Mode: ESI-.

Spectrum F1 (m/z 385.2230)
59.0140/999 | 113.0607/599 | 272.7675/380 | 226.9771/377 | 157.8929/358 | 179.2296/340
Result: Best ion formula, uncertain: C20H33O7-. This scan alone may not settle the call. Estimated probability 0.87. The spectrum may be mixed. Elutes at 7.0 min. CE 30.
Fragment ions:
  59.0140 C2H3O2-
  113.0607 C6H9O2-

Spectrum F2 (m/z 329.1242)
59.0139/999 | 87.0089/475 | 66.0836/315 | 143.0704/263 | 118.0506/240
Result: Ion formula C15H21O8-; adduct and structure open. This scan alone may not settle the call. Estimated probability 0.91. The spectrum may be mixed. Elutes at 7.0 min. CE 30.
Fragment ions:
  59.0139 C2H3O2-
  87.0089 C3H3O3-
  143.0704 C7H11O3- (loss of C8H10O5)

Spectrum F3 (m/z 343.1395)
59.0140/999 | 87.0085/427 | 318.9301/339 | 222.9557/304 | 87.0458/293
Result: Best ion formula, uncertain: C16H23O8-. Estimated probability 0.85. The spectrum may be mixed. Elutes at 7.1 min. CE 30.
Fragment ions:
  59.0140 C2H3O2-
  87.0085 C3H3O3-
  87.0458 C4H7O2-

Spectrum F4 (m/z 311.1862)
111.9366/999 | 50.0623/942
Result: Ion formula C17H27O5-; adduct and structure open. This scan alone may not settle the call. The spectrum may be mixed. Elutes at 7.0 min. CE 30.

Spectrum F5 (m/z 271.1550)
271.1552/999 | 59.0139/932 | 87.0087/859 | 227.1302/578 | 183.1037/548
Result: Best ion formula, uncertain: C14H23O5-. Estimated probability 0.67. The spectrum may be mixed. Elutes at 7.1 min. CE 30.
Fragment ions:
  59.0139 C2H3O2-
  87.0087 C3H3O3- (loss of C11H20O2)
  271.1552 C14H23O5- (precursor)

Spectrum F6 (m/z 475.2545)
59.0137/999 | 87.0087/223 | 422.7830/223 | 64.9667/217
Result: Ion formula C23H39O10-; adduct and structure open. This scan alone may not settle the call. Estimated probability 0.94. The spectrum may be mixed. Elutes at 7.0 min. CE 30.
Fragment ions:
  59.0137 C2H3O2-
  87.0087 C3H3O3-

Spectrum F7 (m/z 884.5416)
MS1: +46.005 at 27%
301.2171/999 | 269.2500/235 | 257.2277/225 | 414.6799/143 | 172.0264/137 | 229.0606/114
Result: A weak lead: PE 44:10, C49H78NO8P, [M+HCOO]-. This scan alone may not settle the call. Estimated probability 0.67. Elutes at 7.0 min. CE 30.
Fragment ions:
  257.2277 C19H29-
  301.2171 C20H29O2-

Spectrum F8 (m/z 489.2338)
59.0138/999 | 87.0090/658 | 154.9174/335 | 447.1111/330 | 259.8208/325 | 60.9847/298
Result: Best ion formula, uncertain: C23H37O11-. This scan alone may not settle the call. Estimated probability 0.86. The spectrum may be mixed. Elutes at 7.0 min. CE 30.
Fragment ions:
  59.0138 C2H3O2-
  87.0090 C3H3O3-

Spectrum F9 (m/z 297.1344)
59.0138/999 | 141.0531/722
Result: Best ion formula, uncertain: C15H21O6-. This scan alone may not settle the call. Estimated probability 0.89. The spectrum may be mixed. Elutes at 7.0 min. CE 30.
Fragment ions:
  59.0138 C2H3O2-

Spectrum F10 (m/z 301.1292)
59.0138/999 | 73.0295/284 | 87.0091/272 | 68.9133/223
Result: Best ion formula, uncertain: C14H21O7-. Estimated probability 0.62. The spectrum may be mixed. Elutes at 7.0 min. CE 30.
Fragment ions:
  59.0138 C2H3O2-
  73.0295 C3H5O2-
  87.0091 C3H3O3-

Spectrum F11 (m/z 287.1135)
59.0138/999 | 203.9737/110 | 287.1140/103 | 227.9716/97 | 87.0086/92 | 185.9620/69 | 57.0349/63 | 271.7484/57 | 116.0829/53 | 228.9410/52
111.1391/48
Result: Best ion formula, uncertain: C13H19O7-. Estimated probability 0.56. The spectrum may be mixed. Elutes at 7.0 min. CE 30.
Fragment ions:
  57.0349 C3H5O-
  59.0138 C2H3O2-
  87.0086 C3H3O3-
  287.1140 C13H19O7- (precursor)

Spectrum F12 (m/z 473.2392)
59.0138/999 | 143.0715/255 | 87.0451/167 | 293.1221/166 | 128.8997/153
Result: Ranked ion formulas (unconfirmed): C24H41O5S2- (score 0.13, explains 86%). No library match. The spectrum may be mixed. Elutes at 7.1 min. CE 30.

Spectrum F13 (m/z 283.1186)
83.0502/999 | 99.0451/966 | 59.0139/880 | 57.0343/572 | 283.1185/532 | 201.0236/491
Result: Best ion formula, uncertain: C14H19O6-. This scan alone may not settle the call. Estimated probability 0.90. The spectrum may be mixed. Elutes at 7.0 min. CE 30.
Fragment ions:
  57.0343 C3H5O-
  59.0139 C2H3O2-
  83.0502 C5H7O-
  99.0451 C5H7O2- (loss of C9H12O4)
  283.1185 C14H19O6- (precursor)

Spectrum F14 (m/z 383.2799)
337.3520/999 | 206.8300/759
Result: Best ion formula, uncertain: C22H39O5-. This scan alone may not settle the call. The spectrum may be mixed. Elutes at 7.0 min. CE 30.

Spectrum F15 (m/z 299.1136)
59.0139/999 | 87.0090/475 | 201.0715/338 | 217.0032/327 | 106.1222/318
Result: Best ion formula, uncertain: C14H19O7-. This scan alone may not settle the call. Estimated probability 0.80. The spectrum may be mixed. Elutes at 7.0 min. CE 30.
Fragment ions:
  59.0139 C2H3O2-
  87.0090 C3H3O3-

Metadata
Instrument: Thermo Orbitrap ID-X Tribrid
Preparation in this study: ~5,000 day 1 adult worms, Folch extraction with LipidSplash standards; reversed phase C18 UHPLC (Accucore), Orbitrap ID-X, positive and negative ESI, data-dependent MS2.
Method: negative mode lipidomics, C18
Run type: pooled QC
Sample: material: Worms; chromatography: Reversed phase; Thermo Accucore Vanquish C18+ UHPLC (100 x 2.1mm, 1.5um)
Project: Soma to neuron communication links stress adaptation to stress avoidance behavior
